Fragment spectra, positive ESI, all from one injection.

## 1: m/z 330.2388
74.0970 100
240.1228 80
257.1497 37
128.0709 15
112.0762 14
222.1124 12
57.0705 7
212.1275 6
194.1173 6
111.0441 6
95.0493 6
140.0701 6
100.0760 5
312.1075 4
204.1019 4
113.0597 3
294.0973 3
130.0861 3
Composition C16H32N3O4+; not identified further. A better scan would help confirm this. Eluted at 100 s.
Assigned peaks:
57.0705: C4H9+
74.0970: C4H12N+
95.0493: C6H7O+
100.0760: C5H10NO+
111.0441: C6H7O2+
112.0762: C6H10NO+
128.0709: C6H10NO2+
140.0701: C7H10NO2+
257.1497: C12H21N2O4+ (loss of C4H11N)

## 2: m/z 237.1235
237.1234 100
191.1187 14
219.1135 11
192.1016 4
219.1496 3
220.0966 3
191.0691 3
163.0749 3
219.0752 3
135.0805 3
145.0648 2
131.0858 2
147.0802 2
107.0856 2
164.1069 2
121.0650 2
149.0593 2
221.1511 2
C12H17N2O3+; most likely C12H16N2O3 as [M+H]+. No structure assigned. Eluted at 100 s.
Possible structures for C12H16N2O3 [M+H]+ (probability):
Cyclobarbital, CCC1(C2=CCCCC2)C(=O)NC(=O)NC1=O (31%)
not listed (69%)
Assigned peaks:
107.0856: C8H11+
121.0650: C8H9O+
131.0858: C10H11+
135.0805: C9H11O+
145.0648: C10H9O+ (loss of C2H8N2O2)
147.0802: C10H11O+ (loss of C2H6N2O2)
149.0593: C9H9O2+ (loss of C3H8N2O)
163.0749: C10H11O2+ (loss of C2H6N2O)
164.1069: C10H14NO+ (loss of C2H3NO2)
191.1187: C11H15N2O+ (loss of CH2O2)
192.1016: C11H14NO2+ (loss of CH3NO)
219.1135: C12H15N2O2+ (loss of H2O)
220.0966: C12H14NO3+ (loss of NH3)
237.1234: C12H17N2O3+ (precursor)

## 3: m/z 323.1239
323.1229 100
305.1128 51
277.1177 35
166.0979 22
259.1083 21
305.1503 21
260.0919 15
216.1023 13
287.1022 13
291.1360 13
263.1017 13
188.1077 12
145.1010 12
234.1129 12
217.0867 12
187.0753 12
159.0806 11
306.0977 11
Ion formula probably C15H19N2O6+. Eluted at 102 s.
Assigned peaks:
145.1010: C11H13+
159.0806: C11H11O+
187.0753: C12H11O2+
188.1077: C12H14NO+
216.1023: C13H14NO2+
217.0867: C13H13O3+
234.1129: C13H16NO3+ (loss of C2H3NO3)
259.1083: C14H15N2O3+ (loss of CH2O2 + H2O)
260.0919: C14H14NO4+ (loss of CH5NO2)
306.0977: C15H16NO6+ (loss of NH3)
323.1229: C15H19N2O6+ (precursor)

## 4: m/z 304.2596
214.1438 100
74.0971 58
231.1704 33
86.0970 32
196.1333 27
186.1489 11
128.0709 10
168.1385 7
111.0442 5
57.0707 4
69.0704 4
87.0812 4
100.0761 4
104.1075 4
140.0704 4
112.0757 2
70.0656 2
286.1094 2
Ion formula probably C15H34N3O3+. Another ion of the same compound would help confirm this. Eluted at 103 s.
Assigned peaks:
57.0707: C4H9+
69.0704: C5H9+
74.0971: C4H12N+
86.0970: C5H12N+
87.0812: C5H11O+
100.0761: C5H10NO+
104.1075: C5H14NO+
111.0442: C6H7O2+
128.0709: C6H10NO2+
186.1489: C10H20NO2+
231.1704: C11H23N2O3+ (loss of C4H11N)

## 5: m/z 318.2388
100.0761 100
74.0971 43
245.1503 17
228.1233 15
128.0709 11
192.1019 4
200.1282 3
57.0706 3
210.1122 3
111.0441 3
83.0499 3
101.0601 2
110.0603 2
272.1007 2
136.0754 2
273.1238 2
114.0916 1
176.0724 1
C15H32N3O4+; most likely C15H28N2O4 as [M+NH4]+. No structure assigned. A better scan would help confirm this. Eluted at 103 s.
Assigned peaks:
74.0971: C4H12N+
100.0761: C5H10NO+
128.0709: C6H10NO2+
245.1503: C11H21N2O4+ (loss of C4H11N)

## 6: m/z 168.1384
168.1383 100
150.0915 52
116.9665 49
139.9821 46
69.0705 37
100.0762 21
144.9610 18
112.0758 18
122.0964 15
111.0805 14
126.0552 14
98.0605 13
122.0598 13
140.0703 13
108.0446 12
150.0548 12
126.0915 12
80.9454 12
Ion formula probably C10H18NO+. Eluted at 104 s.

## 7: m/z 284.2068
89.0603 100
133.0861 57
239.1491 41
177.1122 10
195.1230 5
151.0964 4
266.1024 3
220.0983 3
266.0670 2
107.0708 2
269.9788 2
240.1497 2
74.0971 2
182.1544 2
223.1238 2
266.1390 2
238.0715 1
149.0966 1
Tentatively 3,6,9,12,15-Pentaoxaheptadecan-1-ol, CCOCCOCCOCCOCCOCCO (C12H26O6, [M+NH4]+). Likely class: Organooxygen compounds. Eluted at 105 s.
Possible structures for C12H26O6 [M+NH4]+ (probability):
3,6,9,12,15-Pentaoxaheptadecan-1-ol, CCOCCOCCOCCOCCOCCO (54%)
not listed (46%)
Assigned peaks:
89.0603: C4H9O2+
133.0861: C6H13O3+
151.0964: C6H15O4+
195.1230: C8H19O5+ (loss of C4H11NO)
239.1491: C10H23O6+ (loss of C2H7N)

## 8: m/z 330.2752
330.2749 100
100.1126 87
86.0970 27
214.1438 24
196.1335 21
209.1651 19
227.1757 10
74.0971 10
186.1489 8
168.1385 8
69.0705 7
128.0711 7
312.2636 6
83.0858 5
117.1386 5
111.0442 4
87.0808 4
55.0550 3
C17H36N3O3+; most likely C17H35N3O3 as [M+H]+. No structure assigned. Eluted at 106 s.
Assigned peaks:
69.0705: C5H9+
74.0971: C4H12N+
83.0858: C6H11+
86.0970: C5H12N+
87.0808: C5H11O+
100.1126: C6H14N+
111.0442: C6H7O2+
117.1386: C6H17N2+
128.0711: C6H10NO2+
168.1385: C10H18NO+
186.1489: C10H20NO2+
214.1438: C11H20NO3+
227.1757: C12H23N2O2+
330.2749: C17H36N3O3+ (precursor)

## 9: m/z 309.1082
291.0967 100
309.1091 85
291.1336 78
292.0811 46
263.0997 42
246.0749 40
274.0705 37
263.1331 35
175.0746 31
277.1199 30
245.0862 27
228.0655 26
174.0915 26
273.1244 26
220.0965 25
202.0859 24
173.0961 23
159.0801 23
C14H17N2O6+; most likely C14H16N2O6 as [M+H]+. No structure assigned. Eluted at 107 s.

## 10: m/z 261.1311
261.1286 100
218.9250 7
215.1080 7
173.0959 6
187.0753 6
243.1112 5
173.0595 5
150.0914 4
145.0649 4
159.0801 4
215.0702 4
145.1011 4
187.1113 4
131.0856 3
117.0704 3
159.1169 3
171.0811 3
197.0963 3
Small ions: 159.1169 C12H15+, 150.0914 C9H12NO+, 145.1011 C11H13+, 145.0649 C10H9O+, 131.0856 C10H11+, 117.0704 C9H9+. Eluted at 109 s.

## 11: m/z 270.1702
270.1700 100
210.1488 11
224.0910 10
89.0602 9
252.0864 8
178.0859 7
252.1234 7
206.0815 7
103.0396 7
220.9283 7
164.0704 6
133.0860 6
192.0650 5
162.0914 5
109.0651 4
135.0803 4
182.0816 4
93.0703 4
Ion formula probably C14H24NO4+. Eluted at 110 s.
Assigned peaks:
93.0703: C7H9+
103.0396: C4H7O3+
109.0651: C7H9O+
135.0803: C9H11O+
182.0816: C9H12NO3+ (loss of C5H12O)
210.1488: C12H20NO2+ (loss of C2H4O2)
270.1700: C14H24NO4+ (precursor)

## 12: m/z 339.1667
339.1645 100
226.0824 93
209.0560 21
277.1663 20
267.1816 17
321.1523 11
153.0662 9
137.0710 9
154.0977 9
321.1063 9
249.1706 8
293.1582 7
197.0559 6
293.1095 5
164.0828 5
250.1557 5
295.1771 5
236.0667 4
Tentative formulas, best first: C15H23N4O5+ (score 0.83, explains 68%). The first would be C15H22N4O5 as [M+H]+. Under C15H23N4O5+: fragments: 295.1771 C14H23N4O3+, 277.1663 C14H21N4O2+, 267.1816 C13H23N4O2+, 250.1557 C13H20N3O2+, 236.0667 C10H10N3O4+, 226.0824 C9H12N3O4+, 209.0560 C9H9N2O4+, 197.0559 C8H9N2O4+, 164.0828 C8H10N3O+, 154.0977 C7H12N3O+, 153.0662 C7H9N2O2+, 137.0710 C7H9N2O+. Eluted at 111 s.

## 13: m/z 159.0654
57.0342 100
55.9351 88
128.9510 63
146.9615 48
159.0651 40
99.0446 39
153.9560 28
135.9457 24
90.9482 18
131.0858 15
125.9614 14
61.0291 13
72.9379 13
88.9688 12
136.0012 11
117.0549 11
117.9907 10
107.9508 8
Ion formula probably C7H11O4+. Some main peaks are unassigned, so the spectrum may be mixed. Eluted at 112 s.

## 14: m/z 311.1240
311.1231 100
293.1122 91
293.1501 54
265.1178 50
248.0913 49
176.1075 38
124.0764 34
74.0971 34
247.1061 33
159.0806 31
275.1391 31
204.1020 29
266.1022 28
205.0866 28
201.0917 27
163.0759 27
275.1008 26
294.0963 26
C14H19N2O6+; most likely C14H18N2O6 as [M+H]+. No structure assigned. Eluted at 112 s.
Assigned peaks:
74.0971: C4H12N+
124.0764: C7H10NO+
159.0806: C11H11O+
163.0759: C10H11O2+
176.1075: C11H14NO+
201.0917: C13H13O2+
204.1020: C12H14NO2+
205.0866: C12H13O3+
266.1022: C13H16NO5+ (loss of CH3NO)
311.1231: C14H19N2O6+ (precursor)

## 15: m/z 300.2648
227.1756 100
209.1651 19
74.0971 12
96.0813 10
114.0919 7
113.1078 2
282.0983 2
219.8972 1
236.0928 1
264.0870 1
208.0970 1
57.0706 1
Ion formula probably C16H34N3O2+. Eluted at 113 s.
Assigned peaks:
74.0971: C4H12N+
96.0813: C6H10N+
114.0919: C6H12NO+
227.1756: C12H23N2O2+ (loss of C4H11N)

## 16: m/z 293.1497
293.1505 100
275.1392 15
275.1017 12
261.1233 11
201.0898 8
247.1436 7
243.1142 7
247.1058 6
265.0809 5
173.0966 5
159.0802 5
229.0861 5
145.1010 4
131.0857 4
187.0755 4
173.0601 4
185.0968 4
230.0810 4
Ion formula probably C15H21N2O4+. Eluted at 114 s.
Possible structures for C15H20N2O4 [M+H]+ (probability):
Epiderstatin, CC1CC(C)C(O)=NC1=CC(=O)CC1CC(=O)N=C(O)C1 (19%)
not listed (81%)
Assigned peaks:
131.0857: C10H11+
145.1010: C11H13+
159.0802: C11H11O+
173.0601: C11H9O2+
173.0966: C12H13O+
185.0968: C13H13O+
187.0755: C12H11O2+
229.0861: C14H13O3+ (loss of CH8N2O)
230.0810: C13H12NO3+ (loss of C2H9NO)
243.1142: C14H15N2O2+ (loss of CH6O2)
261.1233: C14H17N2O3+ (loss of CH4O)
275.1392: C15H19N2O3+ (loss of H2O)
293.1505: C15H21N2O4+ (precursor)

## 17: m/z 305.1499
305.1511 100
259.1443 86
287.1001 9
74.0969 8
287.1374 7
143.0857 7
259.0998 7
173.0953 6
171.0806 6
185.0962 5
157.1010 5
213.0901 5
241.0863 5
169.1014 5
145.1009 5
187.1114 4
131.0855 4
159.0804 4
C16H21N2O4+; most likely C16H20N2O4 as [M+H]+. No structure assigned. Eluted at 114 s.
Assigned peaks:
74.0969: C4H12N+
131.0855: C10H11+
143.0857: C11H11+
145.1009: C11H13+
157.1010: C12H13+
159.0804: C11H11O+
169.1014: C13H13+
171.0806: C12H11O+
185.0962: C13H13O+
187.1114: C13H15O+
241.0863: C15H13O3+ (loss of CH8N2O)
259.1443: C15H19N2O2+ (loss of CH2O2)
305.1511: C16H21N2O4+ (precursor)

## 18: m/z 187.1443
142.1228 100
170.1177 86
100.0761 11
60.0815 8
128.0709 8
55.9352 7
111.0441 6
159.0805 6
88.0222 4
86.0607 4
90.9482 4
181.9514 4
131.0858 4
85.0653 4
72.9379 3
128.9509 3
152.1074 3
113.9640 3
Tentatively N'-propylhexanediamide, CCCNC(=O)CCCCC(N)=O (C9H18N2O2, [M+H]+). Likely class: Fatty Acyls. Eluted at 114 s.
Possible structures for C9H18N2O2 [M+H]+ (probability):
N'-propylhexanediamide, CCCNC(=O)CCCCC(N)=O (56%)
not listed (44%)
Assigned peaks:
60.0815: C3H10N+
85.0653: C5H9O+
86.0607: C4H8NO+
100.0761: C5H10NO+ (loss of C4H9NO)
128.0709: C6H10NO2+ (loss of C3H9N)
142.1228: C8H16NO+ (loss of CH3NO)
170.1177: C9H16NO2+ (loss of NH3)

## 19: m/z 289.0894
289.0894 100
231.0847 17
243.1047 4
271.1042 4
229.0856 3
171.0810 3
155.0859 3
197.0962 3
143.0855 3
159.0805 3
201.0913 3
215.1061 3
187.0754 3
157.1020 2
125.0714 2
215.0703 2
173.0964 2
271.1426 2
Small ions: 159.0805 C11H11O+, 157.1020 C12H13+, 155.0859 C12H11+, 143.0855 C11H11+, 125.0714 C6H9N2O+. Eluted at 116 s.

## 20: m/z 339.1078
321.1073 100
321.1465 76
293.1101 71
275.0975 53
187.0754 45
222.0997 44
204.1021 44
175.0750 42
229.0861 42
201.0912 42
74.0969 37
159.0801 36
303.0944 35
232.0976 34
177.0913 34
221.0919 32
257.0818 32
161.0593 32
Small ions: 74.0969 C4H12N+. Eluted at 117 s.

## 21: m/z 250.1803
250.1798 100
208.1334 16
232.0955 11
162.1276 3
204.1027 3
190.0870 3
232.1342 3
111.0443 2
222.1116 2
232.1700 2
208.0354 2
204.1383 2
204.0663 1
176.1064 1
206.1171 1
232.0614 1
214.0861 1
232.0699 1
C15H24NO2+; most likely C15H23NO2 as [M+H]+. No structure assigned. Eluted at 117 s.
Assigned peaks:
111.0443: C6H7O2+
162.1276: C11H16N+ (loss of C4H8O2)
204.1383: C13H18NO+ (loss of C2H6O)
208.1334: C12H18NO2+ (loss of C3H6)
232.1700: C15H22NO+ (loss of H2O)
250.1798: C15H24NO2+ (precursor)

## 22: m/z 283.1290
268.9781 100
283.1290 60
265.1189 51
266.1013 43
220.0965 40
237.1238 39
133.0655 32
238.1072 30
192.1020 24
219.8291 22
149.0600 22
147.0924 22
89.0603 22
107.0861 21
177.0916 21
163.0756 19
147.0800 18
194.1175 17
Ion formula probably C13H19N2O5+. Eluted at 117 s.
Assigned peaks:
89.0603: C4H9O2+
107.0861: C8H11+
133.0655: C9H9O+
147.0800: C10H11O+
147.0924: C9H11N2+
149.0600: C9H9O2+
163.0756: C10H11O2+
177.0916: C11H13O2+
192.1020: C11H14NO2+ (loss of C2H5NO3)
194.1175: C11H16NO2+ (loss of C2H3NO3)
220.0965: C12H14NO3+ (loss of CH5NO2)
237.1238: C12H17N2O3+ (loss of CH2O2)
238.1072: C12H16NO4+ (loss of CH3NO)
265.1189: C13H17N2O4+ (loss of H2O)
283.1290: C13H19N2O5+ (precursor)

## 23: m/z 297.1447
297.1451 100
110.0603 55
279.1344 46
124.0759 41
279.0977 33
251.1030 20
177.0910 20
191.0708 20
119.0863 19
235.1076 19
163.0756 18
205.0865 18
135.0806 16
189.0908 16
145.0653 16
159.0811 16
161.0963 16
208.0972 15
Ion formula probably C14H21N2O5+. A better scan would help confirm this. Eluted at 118 s.
Assigned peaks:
110.0603: C6H8NO+
119.0863: C9H11+
124.0759: C7H10NO+
135.0806: C9H11O+
145.0653: C10H9O+
159.0811: C11H11O+
161.0963: C11H13O+
163.0756: C10H11O2+
177.0910: C11H13O2+
189.0908: C12H13O2+
191.0708: C11H11O3+
205.0865: C12H13O3+ (loss of C2H8N2O2)
208.0972: C11H14NO3+ (loss of C3H7NO2)
235.1076: C12H15N2O3+ (loss of C2H6O2)
251.1030: C12H15N2O4+ (loss of C2H6O)
279.1344: C14H19N2O4+ (loss of H2O)
297.1451: C14H21N2O5+ (precursor)

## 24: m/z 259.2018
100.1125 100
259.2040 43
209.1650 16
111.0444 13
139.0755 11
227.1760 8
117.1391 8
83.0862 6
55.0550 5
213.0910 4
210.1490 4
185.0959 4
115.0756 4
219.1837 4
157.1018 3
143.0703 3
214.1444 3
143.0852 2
Tentatively 7-(6-aminohexylamino)-7-oxoheptanoic acid, NCCCCCCNC(=O)CCCCCC(=O)O (C13H26N2O3, [M+H]+). Likely class: Fatty Acyls. Eluted at 118 s.
Possible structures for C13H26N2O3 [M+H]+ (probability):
7-(6-aminohexylamino)-7-oxoheptanoic acid, NCCCCCCNC(=O)CCCCCC(=O)O (62%)
methyl 6-(6-aminohexylamino)-6-oxohexanoate, COC(=O)CCCCC(=O)NCCCCCCN (8%)
not listed (30%)
Assigned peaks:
55.0550: C4H7+
83.0862: C6H11+
100.1125: C6H14N+
111.0444: C6H7O2+
115.0756: C6H11O2+
117.1391: C6H17N2+
139.0755: C8H11O2+
209.1650: C12H21N2O+ (loss of CH6O2)
210.1490: C12H20NO2+ (loss of CH7NO)
227.1760: C12H23N2O2+ (loss of CH4O)
259.2040: C13H27N2O3+ (precursor)

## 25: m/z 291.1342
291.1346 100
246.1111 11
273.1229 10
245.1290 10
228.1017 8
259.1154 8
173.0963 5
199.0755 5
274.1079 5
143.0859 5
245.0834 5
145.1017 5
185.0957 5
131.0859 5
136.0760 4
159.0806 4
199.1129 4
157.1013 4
Composition C15H19N2O4+; not identified further. Eluted at 120 s.
Assigned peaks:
131.0859: C10H11+
136.0760: C8H10NO+
143.0859: C11H11+
145.1017: C11H13+
157.1013: C12H13+
159.0806: C11H11O+
173.0963: C12H13O+
185.0957: C13H13O+
199.0755: C13H11O2+ (loss of C2H8N2O2)
199.1129: C14H15O+ (loss of CH4N2O3)
228.1017: C14H14NO2+ (loss of CH5NO2)
245.1290: C14H17N2O2+ (loss of CH2O2)
274.1079: C15H16NO4+ (loss of NH3)
291.1346: C15H19N2O4+ (precursor)

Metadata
Source given for the study: environmental samples
Acquired on: Q Exactive HF
Preparation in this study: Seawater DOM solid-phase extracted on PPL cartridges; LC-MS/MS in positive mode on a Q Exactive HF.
Method: LC-MS/MS positive mode, Q Exactive HF
Extract: PPL solid-phase extraction
Material: seawater dissolved organic matter
Setting: incubation experiment E1
Project: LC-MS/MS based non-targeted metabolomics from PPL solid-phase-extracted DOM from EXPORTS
Keywords: DOM, LC-MS/MS
Repository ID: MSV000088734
